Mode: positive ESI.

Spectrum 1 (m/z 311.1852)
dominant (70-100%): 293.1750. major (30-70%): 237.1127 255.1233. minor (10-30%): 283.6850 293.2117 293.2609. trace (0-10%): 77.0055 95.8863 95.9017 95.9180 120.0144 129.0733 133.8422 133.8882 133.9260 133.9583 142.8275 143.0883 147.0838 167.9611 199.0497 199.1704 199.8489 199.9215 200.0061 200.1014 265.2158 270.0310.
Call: Best ion formula, uncertain: C17H27O5+. Retention time: 611 s.

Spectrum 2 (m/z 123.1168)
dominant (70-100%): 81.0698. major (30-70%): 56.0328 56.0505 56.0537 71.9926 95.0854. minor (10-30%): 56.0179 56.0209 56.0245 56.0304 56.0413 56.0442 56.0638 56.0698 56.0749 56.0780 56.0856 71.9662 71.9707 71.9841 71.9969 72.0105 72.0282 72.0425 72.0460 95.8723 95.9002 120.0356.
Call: Best ion formula, uncertain: C9H15+. Some main peaks are unassigned, so the spectrum may be mixed. Retention time: 612 s.

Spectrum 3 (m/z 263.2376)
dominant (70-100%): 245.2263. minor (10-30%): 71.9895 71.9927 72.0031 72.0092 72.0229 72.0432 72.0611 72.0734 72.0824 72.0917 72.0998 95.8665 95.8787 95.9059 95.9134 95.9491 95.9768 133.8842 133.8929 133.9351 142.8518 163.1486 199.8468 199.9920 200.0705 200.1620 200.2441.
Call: Neutral losses: H2O to 245.2263. Retention time: 615 s.

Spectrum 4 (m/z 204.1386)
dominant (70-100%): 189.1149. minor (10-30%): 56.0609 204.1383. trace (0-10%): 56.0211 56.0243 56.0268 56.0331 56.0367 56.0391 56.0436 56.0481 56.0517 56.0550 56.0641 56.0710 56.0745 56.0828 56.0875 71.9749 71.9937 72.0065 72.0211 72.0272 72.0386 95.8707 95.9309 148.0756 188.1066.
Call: Tentative formulas, best first: C13H18NO+, score 0.14. Retention time: 639 s.

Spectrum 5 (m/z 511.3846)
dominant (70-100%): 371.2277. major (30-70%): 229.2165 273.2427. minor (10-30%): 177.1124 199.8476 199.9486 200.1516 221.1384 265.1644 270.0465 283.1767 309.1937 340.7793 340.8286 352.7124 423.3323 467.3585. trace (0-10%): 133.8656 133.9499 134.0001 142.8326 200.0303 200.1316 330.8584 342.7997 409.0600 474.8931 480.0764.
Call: Tentative formulas, best first: C27H51N4O5+, score 0.21. Retention time: 643 s.

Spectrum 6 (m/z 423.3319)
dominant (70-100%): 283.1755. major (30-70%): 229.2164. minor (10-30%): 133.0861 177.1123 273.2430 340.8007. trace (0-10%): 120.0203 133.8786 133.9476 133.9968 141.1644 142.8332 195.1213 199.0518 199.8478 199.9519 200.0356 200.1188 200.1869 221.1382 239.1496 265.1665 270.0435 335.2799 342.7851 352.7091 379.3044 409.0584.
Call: Tentative formulas, best first: C22H47O7+, score 0.55. If right, neutral C22H46O7, [M+H]+. Under C22H47O7+: peaks explained: 379.3044 C20H43O6+, 283.1755 C12H27O7+, 229.2164 C14H29O2+, 221.1382 C10H21O5+, 177.1123 C8H17O4+, 133.0861 C6H13O3+. Retention time: 646 s.

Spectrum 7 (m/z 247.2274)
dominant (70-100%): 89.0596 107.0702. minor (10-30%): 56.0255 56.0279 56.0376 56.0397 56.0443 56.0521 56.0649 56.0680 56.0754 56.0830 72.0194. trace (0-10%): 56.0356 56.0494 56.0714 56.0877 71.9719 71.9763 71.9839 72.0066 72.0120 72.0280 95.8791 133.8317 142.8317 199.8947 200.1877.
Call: Not annotated. Retention time: 648 s.

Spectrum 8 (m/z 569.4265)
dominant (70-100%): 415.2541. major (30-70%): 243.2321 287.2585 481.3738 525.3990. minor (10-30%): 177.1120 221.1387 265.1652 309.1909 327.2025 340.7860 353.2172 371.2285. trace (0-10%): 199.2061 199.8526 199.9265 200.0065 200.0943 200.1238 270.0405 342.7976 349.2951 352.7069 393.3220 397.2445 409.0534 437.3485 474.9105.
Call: Tentative formulas, best first: C30H57N4O6+, score 0.32. Retention time: 668 s.

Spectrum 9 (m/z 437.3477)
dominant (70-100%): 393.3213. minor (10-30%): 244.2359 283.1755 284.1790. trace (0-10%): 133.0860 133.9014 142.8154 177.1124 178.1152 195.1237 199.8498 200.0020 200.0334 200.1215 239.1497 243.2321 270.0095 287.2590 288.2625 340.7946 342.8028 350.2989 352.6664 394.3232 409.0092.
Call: Tentative formulas, best first: C24H45N4O3+, score 0.23. Retention time: 675 s.

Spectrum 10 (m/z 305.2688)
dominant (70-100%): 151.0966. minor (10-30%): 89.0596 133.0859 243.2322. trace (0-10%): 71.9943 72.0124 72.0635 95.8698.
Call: [M+H]+ of C17H36O4; a weak lead is 2-[2-(2-undecoxyethoxy)ethoxy]ethanol, CCCCCCCCCCCOCCOCCOCCO or something close to it. Retention time: 679 s.
Chance of each structure for C17H36O4 [M+H]+: 2-[2-(2-undecoxyethoxy)ethoxy]ethanol, CCCCCCCCCCCOCCOCCOCCO: 66%; not listed: 34%
Assigned peaks: 151.0966 C6H15O4+; 243.2322 C15H31O2+

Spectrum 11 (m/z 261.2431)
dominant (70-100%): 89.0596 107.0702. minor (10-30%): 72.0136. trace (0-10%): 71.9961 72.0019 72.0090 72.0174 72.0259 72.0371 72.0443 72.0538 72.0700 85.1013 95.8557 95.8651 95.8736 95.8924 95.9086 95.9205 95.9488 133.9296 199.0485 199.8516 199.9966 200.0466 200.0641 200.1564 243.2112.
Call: Tentative formulas, best first: C15H33O3+, score 0.14. Retention time: 681 s.

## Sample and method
Acquired on: LTQ Orbitrap
Run type: blank
Method: positive ionization, DDA, LTQ Orbitrap
Data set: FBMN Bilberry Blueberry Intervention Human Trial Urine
